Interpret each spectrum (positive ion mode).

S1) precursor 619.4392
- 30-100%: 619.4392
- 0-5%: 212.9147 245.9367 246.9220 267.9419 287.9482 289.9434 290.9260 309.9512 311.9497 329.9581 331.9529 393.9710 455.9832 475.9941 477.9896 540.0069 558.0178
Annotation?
Tentative composition C31H64NaO10+. This ion alone may not settle the call. RT 6.5 min.

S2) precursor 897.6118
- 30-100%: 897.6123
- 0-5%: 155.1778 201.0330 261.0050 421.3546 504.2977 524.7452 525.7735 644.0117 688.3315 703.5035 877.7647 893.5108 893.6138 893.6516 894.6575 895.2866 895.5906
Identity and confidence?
Tentative composition C44H90NaO16+. This ion alone may not settle the call. RT 6.9 min.

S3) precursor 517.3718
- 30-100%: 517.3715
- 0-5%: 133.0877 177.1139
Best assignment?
Tentative composition C26H54NaO8+. A better scan would help confirm this. RT 6.4 min.

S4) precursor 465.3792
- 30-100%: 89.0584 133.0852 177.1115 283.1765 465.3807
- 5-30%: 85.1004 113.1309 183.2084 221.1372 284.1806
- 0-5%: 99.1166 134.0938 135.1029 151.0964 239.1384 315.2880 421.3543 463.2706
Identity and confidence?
Tentative composition C25H53O7+. A better scan would help confirm this. RT 6.6 min.

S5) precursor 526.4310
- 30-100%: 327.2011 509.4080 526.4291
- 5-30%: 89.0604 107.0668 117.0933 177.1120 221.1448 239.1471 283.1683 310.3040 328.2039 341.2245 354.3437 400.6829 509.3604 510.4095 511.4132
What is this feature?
Ion formula C27H60NO8+; adduct and structure open. A better scan would help confirm this. RT 6.7 min.

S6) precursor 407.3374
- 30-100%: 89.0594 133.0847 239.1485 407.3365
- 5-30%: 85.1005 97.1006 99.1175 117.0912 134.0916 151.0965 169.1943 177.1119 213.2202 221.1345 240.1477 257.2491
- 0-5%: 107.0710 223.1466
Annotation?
Tentatively Laureth-5, CCCCCCCCCCCCOCCOCCOCCOCCOCCO or a related isomer (C22H46O6, [M+H]+). Estimated probability 0.70. RT 6.4 min.
Peaks: 85.1005 = C6H13+; 97.1006 = C7H13+; 99.1175 = C7H15+; 107.0710 = C4H11O3+; 117.0912 = C6H13O2+; 151.0965 = C6H15O4+; 169.1943 = C12H25+; 213.2202 = C14H29O+ (C8H18O5 lost); 239.1485 = C10H23O6+ (C12H24 lost); 407.3365 = C22H47O6+ (precursor)
Chance of each structure for C22H46O6 [M+H]+: Laureth-5, CCCCCCCCCCCCOCCOCCOCCOCCOCCO: 0.70; CCCCCCCCC(C)CCOCCOCCOCCOCCOCCO: 0.04; CCCCCCC(C)CCCCOCCOCCOCCOCCOCCO: 0.03; not listed: 0.23

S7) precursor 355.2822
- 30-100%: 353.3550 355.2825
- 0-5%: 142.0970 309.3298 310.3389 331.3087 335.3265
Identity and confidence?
Tentative composition C21H39O4+. A better scan would help confirm this. RT 6.6 min.

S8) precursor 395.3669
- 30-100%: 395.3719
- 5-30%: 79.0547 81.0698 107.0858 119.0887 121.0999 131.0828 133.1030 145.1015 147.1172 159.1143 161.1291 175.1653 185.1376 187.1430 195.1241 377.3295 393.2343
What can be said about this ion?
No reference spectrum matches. No formula scored well. By mass alone: 147.1172 C11H15+, 145.1015 C11H13+, 107.0858 C8H11+, 81.0698 C6H9+, 79.0547 C6H7+. RT 6.8 min.

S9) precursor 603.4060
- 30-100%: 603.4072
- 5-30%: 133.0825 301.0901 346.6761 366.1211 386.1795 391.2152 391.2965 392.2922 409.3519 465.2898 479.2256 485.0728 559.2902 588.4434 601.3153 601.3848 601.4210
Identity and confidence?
Ion formula C30H60NaO10+; adduct and structure open. This ion alone may not settle the call. RT 6.7 min.

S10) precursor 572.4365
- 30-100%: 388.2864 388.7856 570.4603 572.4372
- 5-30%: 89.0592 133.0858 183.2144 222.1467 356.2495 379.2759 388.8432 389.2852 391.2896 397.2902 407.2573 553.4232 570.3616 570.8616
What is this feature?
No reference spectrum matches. No formula scored well. By mass alone: 133.0858 C6H13O3+, 89.0592 C4H9O2+. RT 6.7 min.

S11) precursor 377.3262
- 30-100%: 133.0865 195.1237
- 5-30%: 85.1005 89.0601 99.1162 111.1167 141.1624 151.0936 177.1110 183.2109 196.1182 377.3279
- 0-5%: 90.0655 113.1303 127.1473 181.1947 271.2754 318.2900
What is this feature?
Tentative composition C21H45O5+. A better scan would help confirm this. RT 6.6 min.

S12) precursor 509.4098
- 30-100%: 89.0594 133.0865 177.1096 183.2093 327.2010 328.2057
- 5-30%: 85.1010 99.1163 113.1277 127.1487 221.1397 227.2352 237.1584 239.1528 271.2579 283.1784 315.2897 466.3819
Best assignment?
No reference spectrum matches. No formula scored well. By mass alone: 99.1163 C7H15+, 89.0594 C4H9O2+, 85.1010 C6H13+. RT 6.6 min.

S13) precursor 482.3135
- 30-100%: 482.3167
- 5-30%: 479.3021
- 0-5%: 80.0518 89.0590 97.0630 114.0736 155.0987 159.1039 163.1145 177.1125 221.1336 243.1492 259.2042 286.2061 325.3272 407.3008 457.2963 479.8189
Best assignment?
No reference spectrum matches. No formula scored well. By mass alone: 89.0590 C4H9O2+. RT 6.9 min.

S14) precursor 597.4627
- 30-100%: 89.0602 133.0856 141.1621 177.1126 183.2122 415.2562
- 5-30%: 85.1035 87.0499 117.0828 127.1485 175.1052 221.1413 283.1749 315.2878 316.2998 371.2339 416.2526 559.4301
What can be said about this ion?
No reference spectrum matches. No formula scored well. By mass alone: 133.0856 C6H13O3+, 127.1485 C9H19+, 89.0602 C4H9O2+. RT 6.6 min.

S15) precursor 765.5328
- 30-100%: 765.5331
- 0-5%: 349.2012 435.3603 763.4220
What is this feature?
Tentative composition C38H78NaO13+. This ion alone may not settle the call. RT 7.0 min.

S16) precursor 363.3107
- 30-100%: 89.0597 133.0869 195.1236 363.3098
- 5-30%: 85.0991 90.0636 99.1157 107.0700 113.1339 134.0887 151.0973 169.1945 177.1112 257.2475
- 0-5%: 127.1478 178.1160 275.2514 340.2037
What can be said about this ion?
Tentatively 3,6,9,12-Tetraoxatetracosan-1-ol, CCCCCCCCCCCCOCCOCCOCCOCCO or a related isomer (C20H42O5, [M+H]+). A better scan would help confirm this. Estimated probability 0.54. RT 6.5 min.
Peaks: 99.1157 = C7H15+; 107.0700 = C4H11O3+; 127.1478 = C9H19+; 169.1945 = C12H25+ (C8H18O5 lost); 257.2475 = C16H33O2+ (C4H10O3 lost); 363.3098 = C20H43O5+ (precursor)
Chance of each structure for C20H42O5 [M+H]+: 3,6,9,12-Tetraoxatetracosan-1-ol, CCCCCCCCCCCCOCCOCCOCCOCCO: 0.34; 2-[2-[2-[2-(2-methylundecoxy)ethoxy]ethoxy]ethoxy]ethanol, CCCCCCCCCC(C)COCCOCCOCCOCCO: 0.03; not listed: 0.63

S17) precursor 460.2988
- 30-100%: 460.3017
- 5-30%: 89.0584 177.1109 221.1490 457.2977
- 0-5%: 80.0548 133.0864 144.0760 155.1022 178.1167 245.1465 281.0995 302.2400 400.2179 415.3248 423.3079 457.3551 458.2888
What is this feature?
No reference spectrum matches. No formula scored well. By mass alone: 144.0760 C5H10N3O2+, 133.0864 C6H13O3+. RT 6.9 min.

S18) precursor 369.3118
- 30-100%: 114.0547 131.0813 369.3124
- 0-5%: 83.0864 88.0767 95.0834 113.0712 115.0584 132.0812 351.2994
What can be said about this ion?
C21H41N2O3+; most likely C21H40N2O3 as [M+H]+. No structure assigned. Estimated probability 0.78. RT 6.7 min.
Peaks: 114.0547 = C5H8NO2+; 131.0813 = C5H11N2O2+; 132.0812 = C9H10N+; 369.3124 = C21H41N2O3+ (precursor)
Chance of each structure for C21H40N2O3 [M+H]+: CCCCCCCCCCCCCCCC(=O)NCCN1CCOC1=O (in silico): 0.19; not listed: 0.81

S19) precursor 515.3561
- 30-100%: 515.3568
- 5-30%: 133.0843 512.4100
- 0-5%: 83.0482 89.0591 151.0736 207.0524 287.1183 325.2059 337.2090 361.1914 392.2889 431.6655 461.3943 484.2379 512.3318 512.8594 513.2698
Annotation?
Tentative composition C26H52NaO8+. A better scan would help confirm this. RT 6.8 min.

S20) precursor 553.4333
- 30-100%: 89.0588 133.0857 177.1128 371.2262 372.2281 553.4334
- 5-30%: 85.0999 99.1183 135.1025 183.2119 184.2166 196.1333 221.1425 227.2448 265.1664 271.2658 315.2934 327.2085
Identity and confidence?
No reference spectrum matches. No formula scored well. By mass alone: 133.0857 C6H13O3+, 89.0588 C4H9O2+. RT 6.6 min.

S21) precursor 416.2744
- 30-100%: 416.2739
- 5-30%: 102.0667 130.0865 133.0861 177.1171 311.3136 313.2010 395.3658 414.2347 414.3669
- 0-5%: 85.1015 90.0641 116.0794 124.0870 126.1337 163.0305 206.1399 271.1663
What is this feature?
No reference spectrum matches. No formula scored well. By mass alone: 133.0861 C6H13O3+, 130.0865 C6H12NO2+, 85.1015 C6H13+. RT 7.0 min.

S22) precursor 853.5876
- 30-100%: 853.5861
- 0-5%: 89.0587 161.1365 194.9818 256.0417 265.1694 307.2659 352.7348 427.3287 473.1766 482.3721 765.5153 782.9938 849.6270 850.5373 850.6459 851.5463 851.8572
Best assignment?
Tentative composition C42H86NaO15+. This ion alone may not settle the call. RT 7.0 min.

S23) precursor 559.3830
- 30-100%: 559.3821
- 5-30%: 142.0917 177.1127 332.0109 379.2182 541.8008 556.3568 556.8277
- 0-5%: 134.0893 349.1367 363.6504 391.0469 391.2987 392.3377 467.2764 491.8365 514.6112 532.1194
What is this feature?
Tentative composition C28H56NaO9+. A better scan would help confirm this. RT 6.7 min.

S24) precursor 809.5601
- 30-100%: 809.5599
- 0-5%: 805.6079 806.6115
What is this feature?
Tentative composition C40H82NaO14+. This ion alone may not settle the call. RT 7.0 min.

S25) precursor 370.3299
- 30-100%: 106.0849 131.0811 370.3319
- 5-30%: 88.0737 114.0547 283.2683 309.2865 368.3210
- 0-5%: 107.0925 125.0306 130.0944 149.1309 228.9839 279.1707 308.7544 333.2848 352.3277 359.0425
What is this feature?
Ion formula C22H44NO3+; adduct and structure open. A better scan would help confirm this. RT 6.6 min.
